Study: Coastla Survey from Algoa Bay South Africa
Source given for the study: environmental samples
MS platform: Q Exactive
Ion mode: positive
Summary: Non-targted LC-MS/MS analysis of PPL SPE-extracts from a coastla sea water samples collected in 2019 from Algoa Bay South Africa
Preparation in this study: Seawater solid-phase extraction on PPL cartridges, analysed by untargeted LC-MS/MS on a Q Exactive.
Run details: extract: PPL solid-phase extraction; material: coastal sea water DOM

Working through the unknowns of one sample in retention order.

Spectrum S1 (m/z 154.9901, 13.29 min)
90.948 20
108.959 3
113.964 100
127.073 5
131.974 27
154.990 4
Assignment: Likely iron adduct ion: FeC4H7N2O+. Estimated probability 0.86.

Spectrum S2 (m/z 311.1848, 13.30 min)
111.044 5 C6H7O2+
153.054 9 C8H9O3+
181.049 5 C9H9O4+
181.122 4
191.106 5 C12H15O2+
209.117 100 C12H17O3+
233.117 2
237.112 79 C13H17O4+ (loss of C4H10O)
246.906 5
255.123 15 C13H19O5+ (loss of C4H8)
265.179 3
293.176 8 C17H25O4+ (loss of H2O)
311.188 3 precursor
Assignment: Likely formula C17H26O5 ([M+H]+, ion C17H27O5+). Estimated probability 0.83.

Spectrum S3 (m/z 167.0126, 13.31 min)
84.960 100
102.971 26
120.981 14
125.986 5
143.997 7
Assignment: Reads as inorganic or metal-containing ion. Estimated probability 0.80.

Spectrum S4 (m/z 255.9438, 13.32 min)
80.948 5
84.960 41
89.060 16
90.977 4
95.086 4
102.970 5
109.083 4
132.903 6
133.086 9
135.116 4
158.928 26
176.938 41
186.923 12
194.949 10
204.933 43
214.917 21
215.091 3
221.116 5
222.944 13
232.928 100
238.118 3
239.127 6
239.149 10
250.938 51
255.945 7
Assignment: Reads as inorganic or metal-containing ion. Estimated probability 0.80.

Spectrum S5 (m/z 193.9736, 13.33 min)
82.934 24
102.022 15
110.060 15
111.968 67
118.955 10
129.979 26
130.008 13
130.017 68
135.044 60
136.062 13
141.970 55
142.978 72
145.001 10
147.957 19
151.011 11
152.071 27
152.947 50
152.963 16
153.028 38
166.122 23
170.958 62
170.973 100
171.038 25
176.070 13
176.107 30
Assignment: Reads as inorganic or metal-containing ion. Estimated probability 0.80.

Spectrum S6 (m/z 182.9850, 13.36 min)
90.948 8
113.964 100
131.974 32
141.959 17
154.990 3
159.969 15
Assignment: Reads as inorganic or metal-containing ion. Estimated probability 0.80.

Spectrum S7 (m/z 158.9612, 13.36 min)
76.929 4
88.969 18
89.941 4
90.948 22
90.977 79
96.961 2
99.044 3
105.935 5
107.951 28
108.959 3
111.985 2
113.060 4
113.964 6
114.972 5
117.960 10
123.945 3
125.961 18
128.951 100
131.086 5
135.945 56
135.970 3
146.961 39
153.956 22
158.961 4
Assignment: Reads as inorganic or metal-containing ion. Estimated probability 0.80.

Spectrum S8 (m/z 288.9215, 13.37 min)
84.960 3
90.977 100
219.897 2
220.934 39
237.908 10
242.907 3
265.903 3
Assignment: Reads as inorganic or metal-containing ion. Estimated probability 0.80.

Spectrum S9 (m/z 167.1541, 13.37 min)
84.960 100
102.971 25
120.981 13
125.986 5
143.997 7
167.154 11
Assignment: Reads as inorganic or metal-containing ion. This scan alone may not settle the call. Estimated probability 0.78.

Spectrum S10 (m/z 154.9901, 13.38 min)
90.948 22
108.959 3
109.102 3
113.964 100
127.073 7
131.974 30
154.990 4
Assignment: Likely iron adduct ion: FeC4H7N2O+. Estimated probability 0.92.

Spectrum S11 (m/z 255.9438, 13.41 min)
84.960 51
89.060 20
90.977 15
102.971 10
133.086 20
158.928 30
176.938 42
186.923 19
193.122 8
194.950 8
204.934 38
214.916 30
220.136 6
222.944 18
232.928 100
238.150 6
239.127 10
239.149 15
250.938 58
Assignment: Reads as inorganic or metal-containing ion. Estimated probability 0.80.

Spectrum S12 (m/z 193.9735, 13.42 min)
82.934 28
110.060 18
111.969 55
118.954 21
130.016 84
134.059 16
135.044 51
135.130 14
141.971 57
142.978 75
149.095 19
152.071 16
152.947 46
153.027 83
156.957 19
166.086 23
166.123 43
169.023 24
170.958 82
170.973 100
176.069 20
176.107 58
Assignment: Reads as inorganic or metal-containing ion. This scan alone may not settle the call. Estimated probability 0.78.

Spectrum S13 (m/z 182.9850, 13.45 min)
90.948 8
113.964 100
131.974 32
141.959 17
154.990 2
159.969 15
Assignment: Reads as inorganic or metal-containing ion. Estimated probability 0.80.

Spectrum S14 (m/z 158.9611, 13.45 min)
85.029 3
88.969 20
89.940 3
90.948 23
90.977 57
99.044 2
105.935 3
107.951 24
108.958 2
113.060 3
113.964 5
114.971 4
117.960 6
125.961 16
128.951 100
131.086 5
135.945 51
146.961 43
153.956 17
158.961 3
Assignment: Reads as inorganic or metal-containing ion. Estimated probability 0.80.

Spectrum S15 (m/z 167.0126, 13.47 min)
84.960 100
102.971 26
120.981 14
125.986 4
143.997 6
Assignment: Reads as inorganic or metal-containing ion. Estimated probability 0.80.
